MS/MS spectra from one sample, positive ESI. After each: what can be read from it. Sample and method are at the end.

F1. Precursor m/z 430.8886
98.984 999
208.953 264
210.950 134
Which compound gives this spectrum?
Reads as inorganic or metal-containing ion. (p = 0.80). Elutes at 5370 s.

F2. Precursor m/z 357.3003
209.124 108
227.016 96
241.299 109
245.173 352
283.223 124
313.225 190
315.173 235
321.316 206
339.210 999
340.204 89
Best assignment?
Tentative composition C21H41O4+. Elutes at 5382 s.

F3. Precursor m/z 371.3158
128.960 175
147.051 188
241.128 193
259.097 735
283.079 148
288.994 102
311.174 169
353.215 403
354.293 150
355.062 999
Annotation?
The ion is C22H43O4+. A better scan would help confirm this. Much of the strong signal is not assigned to this ion. Elutes at 5331 s.

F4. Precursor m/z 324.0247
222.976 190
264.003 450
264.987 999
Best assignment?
Precursor loses C2H4O2 to 264.003. Ranked ion formulas (unconfirmed): C8H16KNO8P+ (score 0.45, explains 100%). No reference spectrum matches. Elutes at 5385 s.

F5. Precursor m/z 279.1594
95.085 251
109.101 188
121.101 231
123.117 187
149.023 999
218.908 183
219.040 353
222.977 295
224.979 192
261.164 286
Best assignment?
Ion C16H23O4+, likely [M+H]+ of C16H22O4; structure open. Elutes at 5363 s.

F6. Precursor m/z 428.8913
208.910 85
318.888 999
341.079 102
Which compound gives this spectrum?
Reads as inorganic or metal-containing ion. A better scan would help confirm this. (p = 0.78). Elutes at 5327 s.

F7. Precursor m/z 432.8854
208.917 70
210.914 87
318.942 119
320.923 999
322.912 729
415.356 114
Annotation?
Reads as inorganic or metal-containing ion. A better scan would help confirm this. (p = 0.78). Elutes at 5355 s.

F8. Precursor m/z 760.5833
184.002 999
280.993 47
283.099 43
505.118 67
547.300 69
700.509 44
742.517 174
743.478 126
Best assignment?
Tentative composition C42H83NO8P+. Elutes at 5347 s.

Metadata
Organism or sample type: Homo sapiens
MS platform: LTQ Orbitrap Velos
Preparation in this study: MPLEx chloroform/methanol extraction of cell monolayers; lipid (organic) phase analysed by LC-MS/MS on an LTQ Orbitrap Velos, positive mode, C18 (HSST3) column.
Sample: material: cultured lung cells, lipid extract; extract: MPLEx chloroform/methanol, organic phase (lipids); strain: Calu-3; time: 12 h; treatment: mock infection; method: lipidomics LC-MS/MS, positive mode, C18 column, LTQ Orbitrap Velos
Project: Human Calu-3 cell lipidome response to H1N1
